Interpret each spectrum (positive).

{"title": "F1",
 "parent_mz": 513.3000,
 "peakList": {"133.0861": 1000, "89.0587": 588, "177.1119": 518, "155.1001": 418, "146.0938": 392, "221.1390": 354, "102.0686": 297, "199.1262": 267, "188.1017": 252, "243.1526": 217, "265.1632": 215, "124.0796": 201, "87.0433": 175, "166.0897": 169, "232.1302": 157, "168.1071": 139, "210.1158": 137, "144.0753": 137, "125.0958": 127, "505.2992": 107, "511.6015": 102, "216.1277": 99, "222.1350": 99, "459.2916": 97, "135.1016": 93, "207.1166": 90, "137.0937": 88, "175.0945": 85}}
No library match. Formula: undetermined. Low-mass fragments fit 135.1016 C6H15O3+, 89.0587 C4H9O2+, 87.0433 C4H7O2+. RT = 246 s

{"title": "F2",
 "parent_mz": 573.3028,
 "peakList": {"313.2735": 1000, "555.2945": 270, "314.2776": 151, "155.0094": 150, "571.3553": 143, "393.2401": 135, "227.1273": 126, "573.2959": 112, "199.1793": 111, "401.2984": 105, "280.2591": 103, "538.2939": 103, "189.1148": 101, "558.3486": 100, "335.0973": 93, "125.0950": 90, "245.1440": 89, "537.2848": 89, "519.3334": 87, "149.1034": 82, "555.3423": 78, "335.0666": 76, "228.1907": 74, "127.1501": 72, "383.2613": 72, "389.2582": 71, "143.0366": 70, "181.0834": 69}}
A weak lead: LPI 16:0, C25H49O12P, [M+H]+. (p = 0.57). RT = 360 s.
Peaks:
- 555.2945: C25H48O11P+
- 537.2848: C25H46O10P+
- 393.2401: C19H38O6P+
- 313.2735: C19H37O3+
- 227.1273: C12H19O4+
- 155.0094: C3H8O5P+

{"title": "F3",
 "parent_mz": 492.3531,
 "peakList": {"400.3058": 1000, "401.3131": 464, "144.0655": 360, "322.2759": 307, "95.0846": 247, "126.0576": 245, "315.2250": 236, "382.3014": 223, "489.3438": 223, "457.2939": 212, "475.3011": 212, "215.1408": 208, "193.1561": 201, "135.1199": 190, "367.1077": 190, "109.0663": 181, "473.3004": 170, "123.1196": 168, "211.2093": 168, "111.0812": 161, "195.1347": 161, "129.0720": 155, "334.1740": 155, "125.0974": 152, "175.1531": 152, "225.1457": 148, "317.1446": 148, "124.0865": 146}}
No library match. Formula: undetermined. Low-mass fragments fit 144.0655 C6H10NO3+, 124.0865 C6H10N3+, 111.0812 C7H11O+. RT = 356 s

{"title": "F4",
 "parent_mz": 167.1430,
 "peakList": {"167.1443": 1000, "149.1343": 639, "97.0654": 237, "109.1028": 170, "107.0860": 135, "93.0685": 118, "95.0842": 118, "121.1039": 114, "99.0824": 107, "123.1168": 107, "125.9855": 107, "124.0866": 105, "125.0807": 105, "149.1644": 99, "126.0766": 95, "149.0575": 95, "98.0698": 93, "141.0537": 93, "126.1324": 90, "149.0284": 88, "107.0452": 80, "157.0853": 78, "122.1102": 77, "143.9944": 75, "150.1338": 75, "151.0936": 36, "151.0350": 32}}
Likely formula C11H18O ([M+H]+, ion C11H19O+). RT = 288 s

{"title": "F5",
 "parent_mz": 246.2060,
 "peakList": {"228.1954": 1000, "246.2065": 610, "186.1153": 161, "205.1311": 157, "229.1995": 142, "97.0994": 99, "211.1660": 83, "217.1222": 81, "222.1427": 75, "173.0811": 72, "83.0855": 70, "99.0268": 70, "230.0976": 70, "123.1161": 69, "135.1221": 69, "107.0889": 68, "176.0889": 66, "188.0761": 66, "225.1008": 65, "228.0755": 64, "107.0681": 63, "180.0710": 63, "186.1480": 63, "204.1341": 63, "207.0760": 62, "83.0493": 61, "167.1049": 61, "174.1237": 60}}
Likely formula C13H27NO3 ([M+H]+, ion C13H28NO3+). (p = 0.73). RT = 256 s.
Peaks:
- 246.2065: precursor
- 228.1954: C13H26NO2+
- 186.1480: C10H20NO2+
- 123.1161: C9H15+
- 83.0855: C6H11+
- 83.0493: C5H7O+

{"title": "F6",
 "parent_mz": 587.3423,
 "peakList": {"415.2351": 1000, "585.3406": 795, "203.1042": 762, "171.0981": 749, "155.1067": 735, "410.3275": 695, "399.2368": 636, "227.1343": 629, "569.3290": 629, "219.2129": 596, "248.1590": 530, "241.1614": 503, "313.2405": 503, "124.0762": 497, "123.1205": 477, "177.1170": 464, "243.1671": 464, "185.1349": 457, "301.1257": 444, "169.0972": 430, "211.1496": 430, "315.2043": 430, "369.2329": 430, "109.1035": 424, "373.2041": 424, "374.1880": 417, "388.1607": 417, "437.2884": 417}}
Ion formula probably C30H51O11+. A better scan would help confirm this. Some main peaks are unassigned, so the spectrum may be mixed. RT = 360 s

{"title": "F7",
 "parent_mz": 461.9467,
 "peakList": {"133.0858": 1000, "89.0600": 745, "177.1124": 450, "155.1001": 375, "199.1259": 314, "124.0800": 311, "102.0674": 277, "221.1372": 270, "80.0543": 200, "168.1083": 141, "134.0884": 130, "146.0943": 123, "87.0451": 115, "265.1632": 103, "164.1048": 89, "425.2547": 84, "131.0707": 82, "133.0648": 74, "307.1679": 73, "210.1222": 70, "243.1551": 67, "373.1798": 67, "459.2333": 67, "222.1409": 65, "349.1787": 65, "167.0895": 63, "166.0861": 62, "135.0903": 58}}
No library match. Formula: undetermined. Low-mass fragments fit 131.0707 C6H11O3+, 89.0600 C4H9O2+. RT = 240 s

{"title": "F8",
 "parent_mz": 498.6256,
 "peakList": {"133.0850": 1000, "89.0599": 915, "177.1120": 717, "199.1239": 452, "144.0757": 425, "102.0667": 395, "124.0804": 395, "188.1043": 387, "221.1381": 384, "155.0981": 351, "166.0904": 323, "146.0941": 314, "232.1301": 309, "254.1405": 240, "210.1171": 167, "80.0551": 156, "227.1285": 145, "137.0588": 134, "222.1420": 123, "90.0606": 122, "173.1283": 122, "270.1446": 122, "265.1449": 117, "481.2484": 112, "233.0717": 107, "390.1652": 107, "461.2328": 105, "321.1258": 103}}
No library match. Formula: undetermined. Low-mass fragments fit 144.0757 C5H10N3O2+, 89.0599 C4H9O2+. RT = 244 s

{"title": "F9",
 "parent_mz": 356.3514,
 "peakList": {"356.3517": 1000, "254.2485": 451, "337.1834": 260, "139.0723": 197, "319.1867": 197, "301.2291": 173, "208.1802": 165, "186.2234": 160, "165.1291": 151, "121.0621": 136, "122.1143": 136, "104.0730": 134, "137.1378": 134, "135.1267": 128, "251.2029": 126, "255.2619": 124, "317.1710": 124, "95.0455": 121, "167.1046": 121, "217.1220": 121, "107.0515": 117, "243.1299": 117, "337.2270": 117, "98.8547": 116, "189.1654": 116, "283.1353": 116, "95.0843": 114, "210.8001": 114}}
Ion formula probably C22H46NO2+. A better scan would help confirm this. Some main peaks are unassigned, so the spectrum may be mixed. RT = 317 s

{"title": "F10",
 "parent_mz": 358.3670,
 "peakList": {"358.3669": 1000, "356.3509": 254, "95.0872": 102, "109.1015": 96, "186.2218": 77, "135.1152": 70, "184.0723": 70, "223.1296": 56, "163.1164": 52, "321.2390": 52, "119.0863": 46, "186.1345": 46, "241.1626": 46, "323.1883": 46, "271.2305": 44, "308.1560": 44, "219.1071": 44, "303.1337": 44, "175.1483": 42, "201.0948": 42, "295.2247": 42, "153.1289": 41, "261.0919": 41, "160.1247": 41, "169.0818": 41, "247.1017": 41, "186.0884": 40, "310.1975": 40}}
Ion formula probably C22H48NO2+. A better scan would help confirm this. RT = 323 s

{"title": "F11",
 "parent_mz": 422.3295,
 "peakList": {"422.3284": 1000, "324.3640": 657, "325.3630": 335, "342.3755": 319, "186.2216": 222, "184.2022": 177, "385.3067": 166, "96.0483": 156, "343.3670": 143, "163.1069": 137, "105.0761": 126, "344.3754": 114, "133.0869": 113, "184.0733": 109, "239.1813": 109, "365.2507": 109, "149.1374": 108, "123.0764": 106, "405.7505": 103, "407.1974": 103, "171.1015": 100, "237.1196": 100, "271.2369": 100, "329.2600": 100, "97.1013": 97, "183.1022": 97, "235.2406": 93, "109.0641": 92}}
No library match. Formula: undetermined. Low-mass fragments fit 163.1069 C6H15N2O3+, 133.0869 C6H13O3+, 97.1013 C7H13+. RT = 362 s

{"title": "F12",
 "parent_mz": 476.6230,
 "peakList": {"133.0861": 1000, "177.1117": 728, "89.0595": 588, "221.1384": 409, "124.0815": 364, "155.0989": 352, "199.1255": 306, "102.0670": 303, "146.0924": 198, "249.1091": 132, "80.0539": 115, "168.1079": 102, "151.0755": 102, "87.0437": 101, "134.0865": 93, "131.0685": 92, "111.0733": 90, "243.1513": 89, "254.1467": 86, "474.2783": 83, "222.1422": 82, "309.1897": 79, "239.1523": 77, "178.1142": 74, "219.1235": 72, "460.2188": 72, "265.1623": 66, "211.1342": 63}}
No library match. Formula: undetermined. Low-mass fragments fit 89.0595 C4H9O2+, 87.0437 C4H7O2+. RT = 242 s

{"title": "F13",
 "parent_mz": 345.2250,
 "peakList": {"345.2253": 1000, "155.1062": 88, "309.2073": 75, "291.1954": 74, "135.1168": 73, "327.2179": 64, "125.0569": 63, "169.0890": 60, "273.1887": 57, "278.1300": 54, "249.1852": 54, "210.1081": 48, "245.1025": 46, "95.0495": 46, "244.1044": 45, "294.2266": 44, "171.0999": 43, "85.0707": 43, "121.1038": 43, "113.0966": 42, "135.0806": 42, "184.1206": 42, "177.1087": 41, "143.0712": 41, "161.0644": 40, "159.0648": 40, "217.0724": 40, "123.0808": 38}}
Ion formula probably C18H33O6+. This ion alone may not settle the call. RT = 280 s

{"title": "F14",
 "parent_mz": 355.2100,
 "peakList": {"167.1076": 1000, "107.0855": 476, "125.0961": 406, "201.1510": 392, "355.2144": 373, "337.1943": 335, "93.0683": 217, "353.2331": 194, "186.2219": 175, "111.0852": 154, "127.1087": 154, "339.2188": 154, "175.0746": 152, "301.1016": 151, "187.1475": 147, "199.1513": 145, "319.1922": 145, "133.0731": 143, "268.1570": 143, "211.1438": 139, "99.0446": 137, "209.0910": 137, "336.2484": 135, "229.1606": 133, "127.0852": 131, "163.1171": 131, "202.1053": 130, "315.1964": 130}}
Ion formula probably C19H31O6+. A better scan would help confirm this. RT = 305 s

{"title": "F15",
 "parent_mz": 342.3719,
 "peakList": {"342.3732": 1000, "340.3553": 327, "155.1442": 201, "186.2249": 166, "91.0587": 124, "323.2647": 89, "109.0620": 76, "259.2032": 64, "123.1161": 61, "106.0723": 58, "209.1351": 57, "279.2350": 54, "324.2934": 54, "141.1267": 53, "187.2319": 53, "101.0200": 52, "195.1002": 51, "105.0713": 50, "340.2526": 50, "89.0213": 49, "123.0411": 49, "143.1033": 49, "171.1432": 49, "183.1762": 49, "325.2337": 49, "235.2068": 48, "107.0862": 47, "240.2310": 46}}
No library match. Formula: undetermined. Low-mass fragments fit 123.1161 C9H15+, 107.0862 C8H11+. RT = 358 s

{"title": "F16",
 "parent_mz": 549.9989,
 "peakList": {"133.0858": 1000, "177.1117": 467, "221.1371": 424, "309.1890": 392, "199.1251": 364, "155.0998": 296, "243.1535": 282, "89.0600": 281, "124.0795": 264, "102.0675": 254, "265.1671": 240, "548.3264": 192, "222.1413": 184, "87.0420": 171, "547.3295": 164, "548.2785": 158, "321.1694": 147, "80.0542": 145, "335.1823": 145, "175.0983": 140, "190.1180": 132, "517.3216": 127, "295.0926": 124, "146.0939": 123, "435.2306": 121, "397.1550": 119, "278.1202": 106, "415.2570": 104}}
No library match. Formula: undetermined. Low-mass fragments fit 89.0600 C4H9O2+. RT = 251 s

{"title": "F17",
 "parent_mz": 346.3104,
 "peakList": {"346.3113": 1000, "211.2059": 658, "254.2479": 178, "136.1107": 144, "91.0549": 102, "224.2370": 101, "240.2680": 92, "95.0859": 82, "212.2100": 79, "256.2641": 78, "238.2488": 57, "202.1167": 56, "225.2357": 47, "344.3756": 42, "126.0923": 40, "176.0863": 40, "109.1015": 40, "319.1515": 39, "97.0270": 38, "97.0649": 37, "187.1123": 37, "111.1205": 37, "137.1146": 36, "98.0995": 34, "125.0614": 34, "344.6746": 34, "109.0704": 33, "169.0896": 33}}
Ion formula probably C23H40NO+. (p = 0.76). RT = 350 s.
Peaks:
- 346.3113: precursor
- 256.2641: C16H34NO+
- 254.2479: C16H32NO+
- 240.2680: C16H34N+
- 224.2370: C15H30N+
- 211.2059: C14H27O+
- 187.1123: C13H15O+
- 126.0923: C7H12NO+
- 109.1015: C8H13+
- 97.0649: C6H9O+
- 95.0859: C7H11+
- 91.0549: C7H7+

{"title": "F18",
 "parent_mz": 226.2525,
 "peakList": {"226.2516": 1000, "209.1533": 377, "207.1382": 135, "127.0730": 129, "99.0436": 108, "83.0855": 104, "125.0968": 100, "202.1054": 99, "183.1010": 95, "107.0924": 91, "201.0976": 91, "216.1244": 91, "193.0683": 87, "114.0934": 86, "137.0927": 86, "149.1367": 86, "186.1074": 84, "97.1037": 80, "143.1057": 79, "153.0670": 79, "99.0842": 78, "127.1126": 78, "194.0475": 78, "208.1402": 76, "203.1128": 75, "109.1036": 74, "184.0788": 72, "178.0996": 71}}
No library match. Formula: undetermined. Low-mass fragments fit 83.0855 C6H11+. RT = 314 s

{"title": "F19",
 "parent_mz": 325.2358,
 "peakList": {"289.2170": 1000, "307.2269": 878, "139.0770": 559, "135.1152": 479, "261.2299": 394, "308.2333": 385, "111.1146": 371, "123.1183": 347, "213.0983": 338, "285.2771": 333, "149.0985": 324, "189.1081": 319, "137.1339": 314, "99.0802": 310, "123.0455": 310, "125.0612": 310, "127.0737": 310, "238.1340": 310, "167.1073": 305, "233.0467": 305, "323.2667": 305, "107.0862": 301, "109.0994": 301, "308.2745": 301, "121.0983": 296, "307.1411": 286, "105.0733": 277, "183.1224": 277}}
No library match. Formula: undetermined. Low-mass fragments fit 107.0862 C8H11+. RT = 364 s

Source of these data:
Listed for the study as a whole: Homo sapiens, environmental samples
Instrument: maXis
Study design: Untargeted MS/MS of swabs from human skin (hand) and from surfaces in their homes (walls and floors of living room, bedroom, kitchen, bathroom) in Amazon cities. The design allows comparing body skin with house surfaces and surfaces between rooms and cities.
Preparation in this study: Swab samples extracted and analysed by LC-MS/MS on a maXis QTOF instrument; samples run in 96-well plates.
Material: house floor surface
Data set: Amazon skin and environmental samples
